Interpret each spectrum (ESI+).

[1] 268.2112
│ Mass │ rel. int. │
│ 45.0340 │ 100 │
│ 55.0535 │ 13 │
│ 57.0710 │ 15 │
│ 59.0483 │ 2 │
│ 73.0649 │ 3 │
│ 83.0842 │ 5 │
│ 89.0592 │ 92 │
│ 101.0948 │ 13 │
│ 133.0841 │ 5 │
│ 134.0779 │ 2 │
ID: Likely Tetraethyleneglycol monobutyl ether, CCCCOCCOCCOCCOCCO (C12H26O5, [M+NH4]+). Class: Organooxygen compounds. (p = 0.76).
Ranked candidates for C12H26O5 [M+NH4]+: Tetraethyleneglycol monobutyl ether, CCCCOCCOCCOCCOCCO: 76%; something else: 24%
Peak assignments: 45.0340 C2H5O+; 55.0535 C4H7+; 57.0710 C4H9+ from *CCCC; 83.0842 C6H11+; 89.0592 C4H9O2+ from *CCOCCO; 101.0948 C6H13O+ from *CCOCCCC; 133.0841 C6H13O3+ from *CCOCCOCCO

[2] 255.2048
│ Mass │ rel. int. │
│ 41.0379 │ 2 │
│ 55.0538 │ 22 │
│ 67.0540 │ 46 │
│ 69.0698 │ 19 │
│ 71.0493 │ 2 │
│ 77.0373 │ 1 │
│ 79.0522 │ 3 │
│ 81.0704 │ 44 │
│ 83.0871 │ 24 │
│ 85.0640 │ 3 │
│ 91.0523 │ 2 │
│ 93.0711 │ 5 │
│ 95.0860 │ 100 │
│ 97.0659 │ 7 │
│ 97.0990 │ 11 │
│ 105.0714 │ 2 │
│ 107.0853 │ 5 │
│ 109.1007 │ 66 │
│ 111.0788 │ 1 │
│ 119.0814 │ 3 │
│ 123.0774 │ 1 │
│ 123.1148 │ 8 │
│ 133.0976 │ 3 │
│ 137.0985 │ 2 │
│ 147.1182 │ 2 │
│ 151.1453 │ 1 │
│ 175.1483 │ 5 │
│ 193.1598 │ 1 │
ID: Tentative composition C14H27N2O2+. (p = 0.84).
Peak assignments: 55.0538 C4H7+; 67.0540 C5H7+; 69.0698 C5H9+; 81.0704 C6H9+; 83.0871 C6H11+; 93.0711 C7H9+; 95.0860 C7H11+; 97.0659 C6H9O+; 107.0853 C8H11+; 109.1007 C8H13+; 123.1148 C9H15+; 175.1483 C13H19+ loss of CH8N2O2

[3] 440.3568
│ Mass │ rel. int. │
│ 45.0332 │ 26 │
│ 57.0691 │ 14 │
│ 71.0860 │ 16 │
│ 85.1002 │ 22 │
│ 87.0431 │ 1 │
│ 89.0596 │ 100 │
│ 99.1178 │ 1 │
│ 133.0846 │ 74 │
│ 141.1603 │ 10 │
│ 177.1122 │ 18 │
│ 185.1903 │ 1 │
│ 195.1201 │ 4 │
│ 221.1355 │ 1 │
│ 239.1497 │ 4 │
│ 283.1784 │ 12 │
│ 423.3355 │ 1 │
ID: [M+NH4]+ of C22H46O7; a weak lead is CCCCCCCCCCOCCOCCOCCOCCOCCOCCO or something close to it. Class: Organooxygen compounds. (p = 0.62).
Ranked candidates for C22H46O7 [M+NH4]+: CCCCCCCCCCOCCOCCOCCOCCOCCOCCO: 62%; CC(C)CCCCCCCOCCOCCOCCOCCOCCOCCO: 6%; something else: 32%
Peak assignments: 45.0332 C2H5O+; 57.0691 C4H9+; 71.0860 C5H11+; 85.1002 C6H13+; 89.0596 C4H9O2+; 133.0846 C6H13O3+; 177.1122 C8H17O4+; 195.1201 C8H19O5+

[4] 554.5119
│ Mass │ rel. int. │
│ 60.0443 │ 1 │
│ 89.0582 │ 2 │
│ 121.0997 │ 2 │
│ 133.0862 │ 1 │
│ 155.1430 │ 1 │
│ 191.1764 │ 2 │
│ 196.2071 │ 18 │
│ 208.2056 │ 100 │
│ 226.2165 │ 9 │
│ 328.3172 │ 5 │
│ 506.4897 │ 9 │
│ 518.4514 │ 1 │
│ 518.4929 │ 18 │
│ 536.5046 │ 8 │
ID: Tentative composition C34H68NO4+. This ion alone may not settle the call. (p = 0.89).
Peak assignments: 196.2071 C13H26N+; 208.2056 C14H26N+; 226.2165 C14H28NO+; 328.3172 C20H42NO2+; 506.4897 C33H64NO2+ loss of CH4O2; 518.4929 C34H64NO2+ loss of 2 H2O; 536.5046 C34H66NO3+ loss of H2O

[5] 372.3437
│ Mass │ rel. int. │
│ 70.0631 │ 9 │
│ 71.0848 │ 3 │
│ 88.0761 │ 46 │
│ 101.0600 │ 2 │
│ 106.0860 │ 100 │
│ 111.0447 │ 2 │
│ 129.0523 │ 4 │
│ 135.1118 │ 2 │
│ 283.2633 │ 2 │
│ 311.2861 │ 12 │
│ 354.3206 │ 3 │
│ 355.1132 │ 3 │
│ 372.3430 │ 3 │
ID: Likely formula C22H45NO3 ([M+H]+, ion C22H46NO3+). Class: Fatty Acyls. (p = 0.86).
Ranked candidates for C22H45NO3 [M+H]+: N,N-bis(2-hydroxyethyl)octadecanamide, CCCCCCCCCCCCCCCCCC(=O)N(CCO)CCO: 30%; 2-(2-hydroxyethylamino)ethyl octadecanoate, CCCCCCCCCCCCCCCCCC(=O)OCCNCCO: 7%; something else: 63%
Peak assignments: 70.0631 C4H8N+; 88.0761 C4H10NO+; 106.0860 C4H12NO2+; 372.3430 C22H46NO3+ (precursor)

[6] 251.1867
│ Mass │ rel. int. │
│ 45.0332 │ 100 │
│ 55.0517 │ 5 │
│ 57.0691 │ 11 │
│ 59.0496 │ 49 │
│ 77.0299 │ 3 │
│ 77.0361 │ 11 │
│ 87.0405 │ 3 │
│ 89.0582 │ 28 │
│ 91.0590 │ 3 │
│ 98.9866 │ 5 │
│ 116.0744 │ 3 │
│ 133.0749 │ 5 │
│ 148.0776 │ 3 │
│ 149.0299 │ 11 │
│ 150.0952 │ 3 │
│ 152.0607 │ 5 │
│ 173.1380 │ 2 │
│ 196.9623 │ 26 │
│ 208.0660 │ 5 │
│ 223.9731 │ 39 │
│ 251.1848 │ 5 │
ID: Tentative composition C12H27O5+. This ion alone may not settle the call. (p = 0.57).
Peak assignments: 45.0332 C2H5O+; 57.0691 C4H9+; 59.0496 C3H7O+; 89.0582 C4H9O2+; 251.1848 C12H27O5+ (precursor)

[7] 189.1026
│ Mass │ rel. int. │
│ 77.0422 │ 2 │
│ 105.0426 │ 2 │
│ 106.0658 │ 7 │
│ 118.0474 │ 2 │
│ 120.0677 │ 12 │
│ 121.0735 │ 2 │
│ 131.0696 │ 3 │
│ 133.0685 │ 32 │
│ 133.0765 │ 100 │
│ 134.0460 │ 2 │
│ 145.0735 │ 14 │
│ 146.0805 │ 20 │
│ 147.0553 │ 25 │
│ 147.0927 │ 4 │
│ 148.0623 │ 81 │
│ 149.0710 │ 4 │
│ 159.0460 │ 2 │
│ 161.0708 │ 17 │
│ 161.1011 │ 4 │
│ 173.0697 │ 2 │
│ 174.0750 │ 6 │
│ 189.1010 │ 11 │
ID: Likely formula C11H12N2O ([M+H]+, ion C11H13N2O+). (p = 0.81).
Peak assignments: 106.0658 C7H8N+ loss of C4H5NO; 133.0765 C8H9N2+ loss of C3H4O; 147.0553 C8H7N2O+ loss of C3H6; 161.0708 C9H9N2O+ loss of C2H4; 189.1010 C11H13N2O+ (precursor)

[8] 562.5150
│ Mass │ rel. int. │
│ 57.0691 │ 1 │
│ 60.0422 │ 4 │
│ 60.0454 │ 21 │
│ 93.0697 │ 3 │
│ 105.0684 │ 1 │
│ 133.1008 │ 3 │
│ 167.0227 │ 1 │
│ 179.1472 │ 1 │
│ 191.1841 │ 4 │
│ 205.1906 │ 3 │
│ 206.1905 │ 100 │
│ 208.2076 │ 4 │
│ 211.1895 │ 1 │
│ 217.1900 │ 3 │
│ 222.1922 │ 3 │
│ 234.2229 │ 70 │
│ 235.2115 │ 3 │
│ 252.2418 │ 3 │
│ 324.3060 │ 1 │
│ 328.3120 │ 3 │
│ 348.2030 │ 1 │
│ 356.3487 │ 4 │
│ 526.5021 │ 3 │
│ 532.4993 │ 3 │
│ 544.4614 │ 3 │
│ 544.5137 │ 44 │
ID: A weak lead: Cer 36:3;O2, C36H67NO3, [M+H]+. (p = 0.56).
Peak assignments: 60.0454 C2H6NO+; 206.1905 C14H24N+; 208.2076 C14H26N+; 234.2229 C16H28N+; 356.3487 C22H46NO2+; 544.5137 C36H66NO2+ loss of H2O

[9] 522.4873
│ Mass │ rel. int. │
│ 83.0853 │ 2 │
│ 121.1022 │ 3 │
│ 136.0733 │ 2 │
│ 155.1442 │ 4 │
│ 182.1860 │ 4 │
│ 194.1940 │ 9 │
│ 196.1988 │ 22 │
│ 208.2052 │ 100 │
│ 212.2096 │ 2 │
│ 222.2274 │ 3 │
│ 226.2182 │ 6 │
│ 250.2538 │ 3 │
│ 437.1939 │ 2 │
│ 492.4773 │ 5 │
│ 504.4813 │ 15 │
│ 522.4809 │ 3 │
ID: Probably Cer 33:2;O2, C33H63NO3, as [M+H]+. (p = 0.71).
Peak assignments: 208.2052 C14H26N+; 226.2182 C14H28NO+; 492.4773 C32H62NO2+ loss of CH2O; 504.4813 C33H62NO2+ loss of H2O

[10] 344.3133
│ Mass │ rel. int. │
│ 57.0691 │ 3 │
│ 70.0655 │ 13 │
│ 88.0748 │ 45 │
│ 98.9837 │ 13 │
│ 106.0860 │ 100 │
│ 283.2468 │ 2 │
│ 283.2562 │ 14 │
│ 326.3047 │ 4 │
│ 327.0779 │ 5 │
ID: Likely formula C20H41NO3 ([M+H]+, ion C20H42NO3+). (p = 0.71).
Ranked candidates for C20H41NO3 [M+H]+: N,N-bis(2-hydroxyethyl)hexadecanamide, CCCCCCCCCCCCCCCC(=O)N(CCO)CCO: 47%; something else: 53%
Peak assignments: 70.0655 C4H8N+; 88.0748 C4H10NO+; 106.0860 C4H12NO2+

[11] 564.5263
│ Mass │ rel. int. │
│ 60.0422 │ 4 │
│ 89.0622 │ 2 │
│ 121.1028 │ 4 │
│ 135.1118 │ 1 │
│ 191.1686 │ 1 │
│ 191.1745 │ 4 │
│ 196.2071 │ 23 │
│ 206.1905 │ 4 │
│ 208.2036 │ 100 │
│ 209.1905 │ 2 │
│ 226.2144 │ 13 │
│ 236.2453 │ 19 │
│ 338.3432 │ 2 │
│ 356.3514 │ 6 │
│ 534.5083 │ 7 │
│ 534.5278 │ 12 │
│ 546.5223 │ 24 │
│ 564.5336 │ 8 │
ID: A weak lead: Cer 36:3;O2, C36H67NO3, [M+H]+. What was isolated is the M+2 isotope of that ion. (p = 0.57).

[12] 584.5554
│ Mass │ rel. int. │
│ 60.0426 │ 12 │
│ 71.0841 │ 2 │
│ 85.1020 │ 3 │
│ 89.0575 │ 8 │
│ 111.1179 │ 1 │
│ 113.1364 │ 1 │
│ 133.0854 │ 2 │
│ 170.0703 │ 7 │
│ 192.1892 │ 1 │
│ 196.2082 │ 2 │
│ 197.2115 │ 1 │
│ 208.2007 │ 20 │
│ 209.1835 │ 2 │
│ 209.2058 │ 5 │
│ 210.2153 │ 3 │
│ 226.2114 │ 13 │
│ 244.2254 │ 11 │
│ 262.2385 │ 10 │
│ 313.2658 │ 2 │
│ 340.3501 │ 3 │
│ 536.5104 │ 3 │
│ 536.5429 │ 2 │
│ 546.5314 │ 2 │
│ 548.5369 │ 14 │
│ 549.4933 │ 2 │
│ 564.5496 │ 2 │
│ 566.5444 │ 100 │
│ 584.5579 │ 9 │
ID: A weak lead: Cer 36:0;O3, C36H73NO4, [M+H]+. (p = 0.56).
Peak assignments: 60.0426 C2H6NO+; 244.2254 C14H30NO2+; 262.2385 C14H32NO3+; 548.5369 C36H70NO2+ loss of 2 H2O; 566.5444 C36H72NO3+ loss of H2O; 584.5579 C36H74NO4+ (precursor)

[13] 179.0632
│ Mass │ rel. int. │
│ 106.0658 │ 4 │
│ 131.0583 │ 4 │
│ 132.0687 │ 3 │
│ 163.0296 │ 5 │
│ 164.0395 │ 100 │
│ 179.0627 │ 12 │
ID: Tentative composition C9H11N2S+. (p = 0.50).
Ranked candidates for C9H10N2S [M+H]+: 6-methyl-2-methylsulfanyl-1H-benzimidazole, CSc1nc2ccc(C)cc2[nH]1: 10%; something else: 90%
Peak assignments: 131.0583 C8H7N2+ loss of CH4S; 179.0627 C9H11N2S+ (precursor)

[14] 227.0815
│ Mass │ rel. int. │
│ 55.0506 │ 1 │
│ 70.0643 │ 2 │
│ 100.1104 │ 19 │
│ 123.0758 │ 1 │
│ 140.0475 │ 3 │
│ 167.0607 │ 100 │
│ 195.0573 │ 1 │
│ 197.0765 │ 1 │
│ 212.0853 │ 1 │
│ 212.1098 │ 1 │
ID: Tentatively COC(=O)c1nccc2c1[nH]c1ccccc12 (C13H10N2O2, [M+H]+). (p = 0.51).
Ranked candidates for C13H10N2O2 [M+H]+: COC(=O)c1nccc2c1[nH]c1ccccc12: 51%; methyl 9H-pyrido[3,4-b]indole-3-carboxylate, COC(=O)c1cc2c(cn1)[nH]c1ccccc12: 7%; something else: 42%
Peak assignments: 167.0607 C11H7N2+ loss of C2H4O2

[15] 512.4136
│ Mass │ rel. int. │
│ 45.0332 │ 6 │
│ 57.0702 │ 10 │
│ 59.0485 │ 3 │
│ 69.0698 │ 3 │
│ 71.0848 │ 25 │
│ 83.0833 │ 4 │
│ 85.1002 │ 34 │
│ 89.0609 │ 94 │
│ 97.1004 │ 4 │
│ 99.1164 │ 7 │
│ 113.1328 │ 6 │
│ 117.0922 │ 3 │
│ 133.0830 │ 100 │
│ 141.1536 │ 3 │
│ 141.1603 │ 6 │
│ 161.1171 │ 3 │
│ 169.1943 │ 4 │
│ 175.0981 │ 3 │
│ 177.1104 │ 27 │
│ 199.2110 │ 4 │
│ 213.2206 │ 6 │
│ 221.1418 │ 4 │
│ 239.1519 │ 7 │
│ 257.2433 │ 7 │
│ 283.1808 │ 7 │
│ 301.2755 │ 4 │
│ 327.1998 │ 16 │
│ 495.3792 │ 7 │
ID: The ion is C26H58NO8+. Class: Organooxygen compounds. (p = 1.00).
Peak assignments: 45.0332 C2H5O+; 57.0702 C4H9+; 71.0848 C5H11+; 85.1002 C6H13+; 89.0609 C4H9O2+; 97.1004 C7H13+; 99.1164 C7H15+; 113.1328 C8H17+; 169.1943 C12H25+; 177.1104 C8H17O4+; 213.2206 C14H29O+; 327.1998 C14H31O8+

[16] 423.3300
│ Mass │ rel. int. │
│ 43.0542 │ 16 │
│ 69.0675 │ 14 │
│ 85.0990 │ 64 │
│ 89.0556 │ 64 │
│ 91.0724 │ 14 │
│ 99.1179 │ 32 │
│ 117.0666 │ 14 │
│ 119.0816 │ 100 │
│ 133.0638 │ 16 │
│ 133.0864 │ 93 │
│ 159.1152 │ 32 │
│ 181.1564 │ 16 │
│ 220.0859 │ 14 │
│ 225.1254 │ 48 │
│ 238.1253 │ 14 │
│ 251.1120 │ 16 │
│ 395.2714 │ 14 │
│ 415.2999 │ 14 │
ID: Tentative composition C22H47O7+.

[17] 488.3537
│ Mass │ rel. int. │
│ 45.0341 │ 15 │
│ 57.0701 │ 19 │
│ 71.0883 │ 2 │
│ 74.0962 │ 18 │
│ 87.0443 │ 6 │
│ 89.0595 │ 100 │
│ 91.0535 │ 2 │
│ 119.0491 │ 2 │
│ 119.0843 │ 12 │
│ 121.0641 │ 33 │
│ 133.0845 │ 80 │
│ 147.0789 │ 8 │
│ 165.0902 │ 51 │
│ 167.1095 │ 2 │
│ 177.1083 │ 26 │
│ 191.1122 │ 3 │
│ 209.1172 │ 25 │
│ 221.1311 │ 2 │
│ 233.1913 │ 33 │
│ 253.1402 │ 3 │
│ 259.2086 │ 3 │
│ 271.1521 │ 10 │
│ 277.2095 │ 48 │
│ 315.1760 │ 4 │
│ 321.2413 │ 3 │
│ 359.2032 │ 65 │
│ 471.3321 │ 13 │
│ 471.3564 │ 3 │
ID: Likely CC(C)(C)CC(C)(C)c1ccc(OCCOCCOCCOCCOCCOCCO)cc1 (C26H46O7, [M+NH4]+). Class: Benzene and substituted derivatives. (p = 0.78).
Ranked candidates for C26H46O7 [M+NH4]+: CC(C)(C)CC(C)(C)c1ccc(OCCOCCOCCOCCOCCOCCO)cc1: 78%; something else: 22%
Peak assignments: 45.0341 C2H5O+; 57.0701 C4H9+ from *C(C)(C)C; 87.0443 C4H7O2+; 119.0843 C9H11+; 121.0641 C8H9O+; 147.0789 C10H11O+; 165.0902 C10H13O2+; 209.1172 C12H17O3+; 233.1913 C16H25O+ from *CCOc1ccc(C(C)(C)CC(C)(C)C)cc1; 271.1521 C14H23O5+; 359.2032 C18H31O7+ from *c1ccc(OCCOCCOCCOCCOCCOCCO)cc1; 471.3321 C26H47O7+ loss of NH3

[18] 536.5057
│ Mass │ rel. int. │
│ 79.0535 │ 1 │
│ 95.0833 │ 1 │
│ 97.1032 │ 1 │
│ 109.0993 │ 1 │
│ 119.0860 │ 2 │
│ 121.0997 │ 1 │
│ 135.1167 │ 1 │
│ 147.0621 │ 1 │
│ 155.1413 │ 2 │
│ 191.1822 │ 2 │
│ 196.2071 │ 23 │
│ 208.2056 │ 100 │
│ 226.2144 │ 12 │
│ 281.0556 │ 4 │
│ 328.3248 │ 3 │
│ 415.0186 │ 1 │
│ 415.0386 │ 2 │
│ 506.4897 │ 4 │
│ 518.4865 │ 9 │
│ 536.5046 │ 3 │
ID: A weak lead: Cer 34:2;O2, C34H65NO3, [M+H]+. (p = 0.58).
Peak assignments: 196.2071 C13H26N+; 208.2056 C14H26N+; 226.2144 C14H28NO+; 506.4897 C33H64NO2+ loss of CH2O; 518.4865 C34H64NO2+ loss of H2O; 536.5046 C34H66NO3+ (precursor)

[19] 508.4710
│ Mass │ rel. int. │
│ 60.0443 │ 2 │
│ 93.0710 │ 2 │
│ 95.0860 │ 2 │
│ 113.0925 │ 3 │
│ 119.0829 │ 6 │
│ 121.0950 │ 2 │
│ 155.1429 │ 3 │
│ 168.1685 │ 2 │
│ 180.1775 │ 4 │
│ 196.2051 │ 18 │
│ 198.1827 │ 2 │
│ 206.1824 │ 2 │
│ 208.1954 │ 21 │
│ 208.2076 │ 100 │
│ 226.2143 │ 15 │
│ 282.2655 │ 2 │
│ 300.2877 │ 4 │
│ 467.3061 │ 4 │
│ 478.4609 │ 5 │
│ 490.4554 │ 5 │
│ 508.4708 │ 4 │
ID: A weak lead: Cer 32:2;O2, C32H61NO3, [M+H]+. (p = 0.66).
Peak assignments: 196.2051 C13H26N+; 208.2076 C14H26N+; 226.2143 C14H28NO+; 478.4609 C31H60NO2+ loss of CH2O; 490.4554 C32H60NO2+ loss of H2O; 508.4708 C32H62NO3+ (precursor)
